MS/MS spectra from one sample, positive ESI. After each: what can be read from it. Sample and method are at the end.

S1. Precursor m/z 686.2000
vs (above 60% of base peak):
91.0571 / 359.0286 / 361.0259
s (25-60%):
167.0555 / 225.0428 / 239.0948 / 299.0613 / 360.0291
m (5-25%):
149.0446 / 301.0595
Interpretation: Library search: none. Formula: undetermined. By mass alone: 149.0446 C5H9O5+. It comes off at 1263 s.

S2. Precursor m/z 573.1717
vs (above 60% of base peak):
106.0649 [C7H8N+] / 132.0443
s (25-60%):
162.0525 [C7H7F3N+]
m (5-25%):
107.0682 / 133.0477
w (below 5%):
289.0584 / 293.0899 [C15H12F3N2O+] / 346.1351 / 412.1269 [C22H17F3N3O2+] / 513.1538
Interpretation: [M+H]+ of C29H22F6N4O2; best candidate, uncertain: O=C(Nc1ccc(Cc2ccc(NC(=O)Nc3ccccc3C(F)(F)F)cc2)cc1)Nc1ccccc1C(F)(F)F. Likely class: Benzene and substituted derivatives. Estimated probability 0.56. It comes off at 1183 s.
Candidates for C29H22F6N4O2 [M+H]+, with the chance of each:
  56% O=C(Nc1ccc(Cc2ccc(NC(=O)Nc3ccccc3C(F)(F)F)cc2)cc1)Nc1ccccc1C(F)(F)F
  11% O=C(Nc1ccc(Cc2ccc(NC(=O)Nc3cccc(C(F)(F)F)c3)cc2)cc1)Nc1cccc(C(F)(F)F)c1
  33% other

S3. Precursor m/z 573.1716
vs (above 60% of base peak):
106.0649 [C7H8N+] / 132.0442 [C8H6NO+]
s (25-60%):
162.0524 [C7H7F3N+]
m (5-25%):
412.1248
w (below 5%):
225.1030 / 289.0571 / 293.0896 [C15H12F3N2O+] / 326.1256 / 346.1339 / 513.1520
Interpretation: [M+H]+ of C29H22F6N4O2; best candidate, uncertain: O=C(Nc1ccc(Cc2ccc(NC(=O)Nc3ccccc3C(F)(F)F)cc2)cc1)Nc1ccccc1C(F)(F)F. Likely class: Benzene and substituted derivatives. Estimated probability 0.56. It comes off at 1194 s.
Candidates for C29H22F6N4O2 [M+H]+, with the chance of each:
  56% O=C(Nc1ccc(Cc2ccc(NC(=O)Nc3ccccc3C(F)(F)F)cc2)cc1)Nc1ccccc1C(F)(F)F
  11% O=C(Nc1ccc(Cc2ccc(NC(=O)Nc3cccc(C(F)(F)F)c3)cc2)cc1)Nc1cccc(C(F)(F)F)c1
  33% other

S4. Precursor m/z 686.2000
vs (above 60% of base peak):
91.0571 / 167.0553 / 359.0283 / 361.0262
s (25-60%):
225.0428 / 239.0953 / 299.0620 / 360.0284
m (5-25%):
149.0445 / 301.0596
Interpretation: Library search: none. Formula: undetermined. By mass alone: 149.0445 C5H9O5+. It comes off at 1254 s.

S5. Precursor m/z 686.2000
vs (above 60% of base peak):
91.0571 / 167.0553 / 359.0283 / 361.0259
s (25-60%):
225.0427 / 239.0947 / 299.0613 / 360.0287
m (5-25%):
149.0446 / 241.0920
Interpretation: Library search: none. Formula: undetermined. By mass alone: 149.0446 C5H9O5+. It comes off at 1272 s.

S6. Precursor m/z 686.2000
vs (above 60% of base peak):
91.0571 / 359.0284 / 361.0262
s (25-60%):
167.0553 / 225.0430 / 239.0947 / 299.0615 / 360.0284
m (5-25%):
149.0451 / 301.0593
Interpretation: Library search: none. Formula: undetermined. By mass alone: 149.0451 C6H5N4O+. It comes off at 1255 s.

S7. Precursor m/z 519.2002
vs (above 60% of base peak):
106.0648 [C7H8N+] / 108.0805 [C7H10N+] / 132.0441 [C8H6NO+]
m (5-25%):
93.0566 / 162.0523 [C7H7F3N+] / 225.1017 [C14H13N2O+] / 358.1549 [C22H20N3O2+]
w (below 5%):
162.9678 / 412.1256 / 459.1815
Interpretation: Likely formula C29H25F3N4O2 ([M+H]+, ion C29H26F3N4O2+). Likely class: Benzene and substituted derivatives. Estimated probability 0.86. It comes off at 1187 s.

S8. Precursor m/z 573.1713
vs (above 60% of base peak):
106.0649 [C7H8N+] / 132.0443 [C8H6NO+]
s (25-60%):
162.0523 [C7H7F3N+]
m (5-25%):
293.0889 / 412.1245 [C20H16F6N3+] / 513.1555
w (below 5%):
225.1021 / 289.0579 [C15H8F3N2O+] / 346.1325 / 372.1168
Interpretation: [M+H]+ of C29H22F6N4O2; best candidate, uncertain: O=C(Nc1ccc(Cc2ccc(NC(=O)Nc3ccccc3C(F)(F)F)cc2)cc1)Nc1ccccc1C(F)(F)F. Likely class: Benzene and substituted derivatives. Estimated probability 0.56. It comes off at 1174 s.
Candidates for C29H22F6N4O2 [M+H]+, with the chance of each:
  56% O=C(Nc1ccc(Cc2ccc(NC(=O)Nc3ccccc3C(F)(F)F)cc2)cc1)Nc1ccccc1C(F)(F)F
  11% O=C(Nc1ccc(Cc2ccc(NC(=O)Nc3cccc(C(F)(F)F)c3)cc2)cc1)Nc1cccc(C(F)(F)F)c1
  33% other

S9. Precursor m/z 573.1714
vs (above 60% of base peak):
132.0443 [C8H6NO+]
s (25-60%):
106.0649 [C7H8N+]
m (5-25%):
133.0476 / 162.0524 [C7H7F3N+] / 225.1021 / 293.0896 [C15H12F3N2O+]
w (below 5%):
107.0681 / 150.0548 / 251.0813 / 412.1264
Interpretation: [M+H]+ of C29H22F6N4O2; best candidate, uncertain: O=C(Nc1ccc(Cc2ccc(NC(=O)Nc3ccccc3C(F)(F)F)cc2)cc1)Nc1ccccc1C(F)(F)F. Likely class: Benzene and substituted derivatives. Estimated probability 0.55. It comes off at 1166 s.
Candidates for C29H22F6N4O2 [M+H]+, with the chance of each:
  55% O=C(Nc1ccc(Cc2ccc(NC(=O)Nc3ccccc3C(F)(F)F)cc2)cc1)Nc1ccccc1C(F)(F)F
  11% O=C(Nc1ccc(Cc2ccc(NC(=O)Nc3cccc(C(F)(F)F)c3)cc2)cc1)Nc1cccc(C(F)(F)F)c1
  34% other

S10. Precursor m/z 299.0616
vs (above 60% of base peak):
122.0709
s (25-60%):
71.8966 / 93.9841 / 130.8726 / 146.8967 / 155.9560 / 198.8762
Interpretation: Reads as inorganic or metal-containing ion. Estimated probability 0.65. It comes off at 1219 s.

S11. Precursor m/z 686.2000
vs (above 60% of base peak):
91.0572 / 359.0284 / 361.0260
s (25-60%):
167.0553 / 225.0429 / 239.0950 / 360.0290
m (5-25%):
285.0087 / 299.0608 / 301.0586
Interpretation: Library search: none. Formula: undetermined. It comes off at 1243 s.

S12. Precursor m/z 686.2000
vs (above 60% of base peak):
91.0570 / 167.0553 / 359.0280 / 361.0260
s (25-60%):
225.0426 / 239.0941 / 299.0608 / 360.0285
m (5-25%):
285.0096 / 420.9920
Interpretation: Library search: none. Formula: undetermined. It comes off at 1228 s.

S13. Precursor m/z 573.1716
vs (above 60% of base peak):
106.0649 [C7H8N+] / 132.0442 [C8H6NO+]
s (25-60%):
162.0524 [C7H7F3N+]
m (5-25%):
293.0891 [C15H12F3N2O+] / 412.1262 [C22H17F3N3O2+]
w (below 5%):
107.0681 / 133.0477 / 289.0582 / 346.1346 / 513.1517
Interpretation: [M+H]+ of C29H22F6N4O2; best candidate, uncertain: O=C(Nc1ccc(Cc2ccc(NC(=O)Nc3ccccc3C(F)(F)F)cc2)cc1)Nc1ccccc1C(F)(F)F. Likely class: Benzene and substituted derivatives. Estimated probability 0.56. It comes off at 1184 s.
Candidates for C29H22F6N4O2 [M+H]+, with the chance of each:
  56% O=C(Nc1ccc(Cc2ccc(NC(=O)Nc3ccccc3C(F)(F)F)cc2)cc1)Nc1ccccc1C(F)(F)F
  11% O=C(Nc1ccc(Cc2ccc(NC(=O)Nc3cccc(C(F)(F)F)c3)cc2)cc1)Nc1cccc(C(F)(F)F)c1
  33% other

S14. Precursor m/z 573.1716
vs (above 60% of base peak):
106.0649 [C7H8N+] / 132.0442 [C8H6NO+]
s (25-60%):
162.0522 [C7H7F3N+]
m (5-25%):
293.0884 / 513.1561
w (below 5%):
57.9842 / 225.1016 [C14H13N2O+] / 412.1280 / 415.4981 / 535.4305
Interpretation: [M+H]+ of C29H22F6N4O2; best candidate, uncertain: O=C(Nc1ccc(Cc2ccc(NC(=O)Nc3ccccc3C(F)(F)F)cc2)cc1)Nc1ccccc1C(F)(F)F. Likely class: Benzene and substituted derivatives. Estimated probability 0.55. It comes off at 1203 s.
Candidates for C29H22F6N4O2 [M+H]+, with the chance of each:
  55% O=C(Nc1ccc(Cc2ccc(NC(=O)Nc3ccccc3C(F)(F)F)cc2)cc1)Nc1ccccc1C(F)(F)F
  11% O=C(Nc1ccc(Cc2ccc(NC(=O)Nc3cccc(C(F)(F)F)c3)cc2)cc1)Nc1cccc(C(F)(F)F)c1
  34% other

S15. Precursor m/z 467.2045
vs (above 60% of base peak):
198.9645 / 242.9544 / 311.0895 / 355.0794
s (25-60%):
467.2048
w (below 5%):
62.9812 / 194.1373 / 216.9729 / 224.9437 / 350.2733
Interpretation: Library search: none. Formula candidates: C19H35N2O9S+, score 0.09. It comes off at 1199 s.

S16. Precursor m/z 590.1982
vs (above 60% of base peak):
106.0649 [C7H8N+] / 132.0442 [C8H6NO+]
s (25-60%):
162.0523 [C7H7F3N+]
m (5-25%):
293.0888 / 346.1332 / 412.1270 [C22H17F3N3O2+] / 513.1524
w (below 5%):
241.0789 / 289.0568 / 386.1481 [C18H20F4N3O2+]
Interpretation: [M+NH4]+ of C29H22F6N4O2; a weak lead is O=C(Nc1ccc(Cc2ccc(NC(=O)Nc3ccccc3C(F)(F)F)cc2)cc1)Nc1ccccc1C(F)(F)F or something close to it. Likely class: Benzene and substituted derivatives. Estimated probability 0.51. It comes off at 1183 s.
Candidates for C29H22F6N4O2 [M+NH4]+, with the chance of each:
  34% O=C(Nc1ccc(Cc2ccc(NC(=O)Nc3ccccc3C(F)(F)F)cc2)cc1)Nc1ccccc1C(F)(F)F
  7% O=C(Nc1ccc(Cc2ccc(NC(=O)Nc3cccc(C(F)(F)F)c3)cc2)cc1)Nc1cccc(C(F)(F)F)c1
  59% other

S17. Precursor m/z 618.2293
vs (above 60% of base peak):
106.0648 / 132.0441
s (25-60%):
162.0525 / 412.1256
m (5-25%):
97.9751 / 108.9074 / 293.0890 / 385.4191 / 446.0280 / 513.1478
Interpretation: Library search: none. Formula candidates: C29H36N3O12+, score 0.13. By mass alone: 106.0648 C7H8N+. It comes off at 1182 s.

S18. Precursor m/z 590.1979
vs (above 60% of base peak):
106.0648 [C7H8N+] / 132.0442 [C8H6NO+]
s (25-60%):
162.0523 [C7H7F3N+] / 412.1263 [C22H17F3N3O2+]
m (5-25%):
293.0884 / 346.1317 / 513.1504 [C27H19F6N4+ loss of C2H7NO2]
w (below 5%):
225.1012 / 419.3094 / 518.5596
Interpretation: [M+NH4]+ of C29H22F6N4O2; a weak lead is O=C(Nc1ccc(Cc2ccc(NC(=O)Nc3ccccc3C(F)(F)F)cc2)cc1)Nc1ccccc1C(F)(F)F or something close to it. Likely class: Benzene and substituted derivatives. Estimated probability 0.51. It comes off at 1186 s.
Candidates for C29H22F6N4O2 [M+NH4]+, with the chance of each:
  34% O=C(Nc1ccc(Cc2ccc(NC(=O)Nc3ccccc3C(F)(F)F)cc2)cc1)Nc1ccccc1C(F)(F)F
  7% O=C(Nc1ccc(Cc2ccc(NC(=O)Nc3cccc(C(F)(F)F)c3)cc2)cc1)Nc1cccc(C(F)(F)F)c1
  59% other

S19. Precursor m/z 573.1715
vs (above 60% of base peak):
106.0650 [C7H8N+] / 132.0443
s (25-60%):
162.0525 [C7H7F3N+]
w (below 5%):
223.0864 / 289.0591 / 293.0889 / 326.1295 / 346.1342 / 412.1250 / 513.1537
Interpretation: [M+H]+ of C29H22F6N4O2; best candidate, uncertain: O=C(Nc1ccc(Cc2ccc(NC(=O)Nc3ccccc3C(F)(F)F)cc2)cc1)Nc1ccccc1C(F)(F)F. Likely class: Benzene and substituted derivatives. Estimated probability 0.56. It comes off at 1195 s.
Candidates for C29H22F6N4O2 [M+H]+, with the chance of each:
  56% O=C(Nc1ccc(Cc2ccc(NC(=O)Nc3ccccc3C(F)(F)F)cc2)cc1)Nc1ccccc1C(F)(F)F
  11% O=C(Nc1ccc(Cc2ccc(NC(=O)Nc3cccc(C(F)(F)F)c3)cc2)cc1)Nc1cccc(C(F)(F)F)c1
  33% other

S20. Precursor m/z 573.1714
vs (above 60% of base peak):
106.0649 [C7H8N+] / 132.0443 [C8H6NO+]
s (25-60%):
162.0524 [C7H7F3N+]
m (5-25%):
107.0681 / 133.0476
w (below 5%):
289.0583 [C15H8F3N2O+] / 293.0897 [C15H12F3N2O+] / 346.1335 / 412.1269 [C22H17F3N3O2+] / 514.1536
Interpretation: [M+H]+ of C29H22F6N4O2; best candidate, uncertain: O=C(Nc1ccc(Cc2ccc(NC(=O)Nc3ccccc3C(F)(F)F)cc2)cc1)Nc1ccccc1C(F)(F)F. Likely class: Benzene and substituted derivatives. Estimated probability 0.56. It comes off at 1175 s.
Candidates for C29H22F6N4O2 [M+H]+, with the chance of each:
  56% O=C(Nc1ccc(Cc2ccc(NC(=O)Nc3ccccc3C(F)(F)F)cc2)cc1)Nc1ccccc1C(F)(F)F
  11% O=C(Nc1ccc(Cc2ccc(NC(=O)Nc3cccc(C(F)(F)F)c3)cc2)cc1)Nc1cccc(C(F)(F)F)c1
  33% other

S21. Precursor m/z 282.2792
vs (above 60% of base peak):
83.0853 [C6H11+] / 97.1009 [C7H13+] / 247.2420 [C18H31+ loss of H2O + NH3] / 282.2790 [precursor]
s (25-60%):
69.0697 [C5H9+] / 95.0853 [C7H11+] / 111.1166 [C8H15+] / 114.0911 [C6H12NO+] / 135.1167 [C10H15+] / 149.1324 [C11H17+]
Interpretation: A weak lead: FA 18:1 amide, C18H35NO, [M+H]+. Estimated probability 0.52. It comes off at 1239 s.

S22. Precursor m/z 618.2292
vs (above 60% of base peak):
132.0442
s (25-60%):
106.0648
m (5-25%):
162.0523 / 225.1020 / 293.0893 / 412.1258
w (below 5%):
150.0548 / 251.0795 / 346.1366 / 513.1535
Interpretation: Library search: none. Formula candidates: C29H36N3O12+, score 0.21. By mass alone: 106.0648 C7H8N+. It comes off at 1165 s.

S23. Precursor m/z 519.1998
vs (above 60% of base peak):
106.0649 [C7H8N+] / 108.0805 [C7H10N+] / 132.0442 [C8H6NO+]
m (5-25%):
93.0570 / 162.0523 [C7H7F3N+] / 225.1022 / 358.1546 [C22H20N3O2+] / 412.1264 [C22H17F3N3O2+]
w (below 5%):
293.0891 [C15H12F3N2O+] / 459.1818
Interpretation: Likely formula C29H25F3N4O2 ([M+H]+, ion C29H26F3N4O2+). Likely class: Benzene and substituted derivatives. Estimated probability 0.86. It comes off at 1167 s.

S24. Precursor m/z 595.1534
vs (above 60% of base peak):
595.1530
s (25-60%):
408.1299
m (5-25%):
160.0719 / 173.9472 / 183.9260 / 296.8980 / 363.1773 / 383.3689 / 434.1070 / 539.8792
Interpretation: Composition C29H22F6N4NaO2+; not identified further. This ion alone may not settle the call. It comes off at 1166 s.

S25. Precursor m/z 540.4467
vs (above 60% of base peak):
89.0594 / 133.0855
m (5-25%):
57.0697 [C4H9+] / 68.8952 / 71.0853 [C5H11+] / 85.1010 [C6H13+] / 107.0695 [C4H11O3+] / 177.1099 / 433.4431 / 470.5268
Interpretation: [M+NH4]+ of C28H58O8; a weak lead is CCCCCCCCCCCCCCOCCOCCOCCOCCOCCOCCOCCO or something close to it. Likely class: Organooxygen compounds. Estimated probability 0.52. It comes off at 1228 s.
Candidates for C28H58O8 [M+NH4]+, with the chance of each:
  44% CCCCCCCCCCCCCCOCCOCCOCCOCCOCCOCCOCCO
  56% other

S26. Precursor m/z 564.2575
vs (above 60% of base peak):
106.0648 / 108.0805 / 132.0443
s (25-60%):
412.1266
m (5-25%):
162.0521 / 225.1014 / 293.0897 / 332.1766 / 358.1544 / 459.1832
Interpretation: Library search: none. Formula: undetermined. By mass alone: 108.0805 C7H10N+, 106.0648 C7H8N+. It comes off at 1162 s.

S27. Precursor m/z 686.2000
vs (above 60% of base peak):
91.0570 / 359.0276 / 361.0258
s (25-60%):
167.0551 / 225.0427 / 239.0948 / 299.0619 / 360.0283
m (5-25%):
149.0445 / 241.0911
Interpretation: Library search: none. Formula: undetermined. By mass alone: 149.0445 C5H9O5+. It comes off at 1281 s.

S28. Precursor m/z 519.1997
vs (above 60% of base peak):
106.0648 [C7H8N+] / 108.0804 [C7H10N+] / 132.0441 [C8H6NO+]
m (5-25%):
93.0569 / 162.0523 [C7H7F3N+] / 225.1015 [C14H13N2O+] / 358.1544 [C22H20N3O2+] / 412.1246
w (below 5%):
293.0890 [C15H12F3N2O+] / 459.1785
Interpretation: Likely formula C29H25F3N4O2 ([M+H]+, ion C29H26F3N4O2+). Likely class: Benzene and substituted derivatives. Estimated probability 0.86. It comes off at 1178 s.

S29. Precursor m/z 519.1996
vs (above 60% of base peak):
106.0649 [C7H8N+] / 108.0805 [C7H10N+] / 132.0443 [C8H6NO+]
m (5-25%):
93.0571 / 162.0524 [C7H7F3N+] / 225.1019 [C14H13N2O+] / 358.1548 [C22H20N3O2+] / 412.1267 [C22H17F3N3O2+]
w (below 5%):
293.0890 [C15H12F3N2O+] / 459.1802
Interpretation: Likely formula C29H25F3N4O2 ([M+H]+, ion C29H26F3N4O2+). Likely class: Benzene and substituted derivatives. Estimated probability 0.86. It comes off at 1168 s.

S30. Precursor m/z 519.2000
vs (above 60% of base peak):
106.0649 [C7H8N+] / 108.0805 [C7H10N+] / 132.0443 [C8H6NO+]
m (5-25%):
93.0571 / 162.0524 [C7H7F3N+] / 225.1019 [C14H13N2O+] / 293.0888 / 358.1535 [C22H20N3O2+] / 412.1259
w (below 5%):
459.1831
Interpretation: Likely formula C29H25F3N4O2 ([M+H]+, ion C29H26F3N4O2+). Likely class: Benzene and substituted derivatives. Estimated probability 0.86. It comes off at 1179 s.

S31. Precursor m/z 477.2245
vs (above 60% of base peak):
279.0626 [C15H12NaO4+]
s (25-60%):
111.1166 [C8H15+] / 477.2244 [precursor]
m (5-25%):
69.0696 [C5H9+] / 171.0052 / 280.0660 / 389.1722 [C23H26NaO4+ loss of C4H8O2]
w (below 5%):
91.0539 [C7H7+] / 112.1199 / 390.1756
Interpretation: [M+Na]+ of C27H34O6; a weak lead is CC(C)C(=O)OCC(C)(C)C(OC(=O)c1ccccc1C(=O)OCc1ccccc1)C(C)C or something close to it. Likely class: Benzene and substituted derivatives. Estimated probability 0.56. It comes off at 1238 s.
Candidates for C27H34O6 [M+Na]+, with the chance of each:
  56% CC(C)C(=O)OCC(C)(C)C(OC(=O)c1ccccc1C(=O)OCc1ccccc1)C(C)C
  8% CCCC(=O)OCC(C)(C)C(OC(=O)c1ccccc1C(=O)OCc1ccccc1)C(C)C
  3% CC(C)C(=O)OC(C(C)C)C(C)(C)COC(=O)c1ccccc1C(=O)OCc1ccccc1 (in silico)
  33% other

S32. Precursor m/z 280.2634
vs (above 60% of base peak):
95.0854 [C7H11+] / 245.2262 [C18H29+ loss of H2O + NH3] / 263.2364 [C18H31O+ loss of NH3]
s (25-60%):
81.0695 [C6H9+] / 83.0851 [C6H11+] / 97.1009 [C7H13+] / 109.1003 [C8H13+] / 161.1320 / 220.0592 / 280.2626 [precursor]
Interpretation: Likely the lipid FA 18:2 amide (C18H33NO, [M+H]+). Estimated probability 0.73. It comes off at 1200 s.

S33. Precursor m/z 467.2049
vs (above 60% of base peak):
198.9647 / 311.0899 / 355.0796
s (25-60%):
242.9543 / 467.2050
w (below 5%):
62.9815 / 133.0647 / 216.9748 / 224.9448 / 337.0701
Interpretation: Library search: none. Formula candidates: C21H32N4O6P+, score 0.08. It comes off at 1188 s.

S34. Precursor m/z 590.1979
vs (above 60% of base peak):
106.0648 [C7H8N+] / 132.0442 [C8H6NO+]
s (25-60%):
162.0523 [C7H7F3N+]
m (5-25%):
293.0893 [C15H12F3N2O+] / 346.1341 / 412.1263 [C22H17F3N3O2+] / 513.1517
w (below 5%):
225.1022 / 289.0581 / 326.1287
Interpretation: [M+NH4]+ of C29H22F6N4O2; a weak lead is O=C(Nc1ccc(Cc2ccc(NC(=O)Nc3ccccc3C(F)(F)F)cc2)cc1)Nc1ccccc1C(F)(F)F or something close to it. Likely class: Benzene and substituted derivatives. Estimated probability 0.51. It comes off at 1175 s.
Candidates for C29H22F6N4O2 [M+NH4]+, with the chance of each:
  34% O=C(Nc1ccc(Cc2ccc(NC(=O)Nc3ccccc3C(F)(F)F)cc2)cc1)Nc1ccccc1C(F)(F)F
  7% O=C(Nc1ccc(Cc2ccc(NC(=O)Nc3cccc(C(F)(F)F)c3)cc2)cc1)Nc1cccc(C(F)(F)F)c1
  59% other

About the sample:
Source given for the study: environmental samples
Acquired on: Q Exactive
Preparation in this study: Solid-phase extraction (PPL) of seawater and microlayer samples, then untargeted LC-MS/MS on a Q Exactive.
Sample metadata: material: filter; setting: seaspray mesocosm; extract: solid-phase extraction (PPL)
Project: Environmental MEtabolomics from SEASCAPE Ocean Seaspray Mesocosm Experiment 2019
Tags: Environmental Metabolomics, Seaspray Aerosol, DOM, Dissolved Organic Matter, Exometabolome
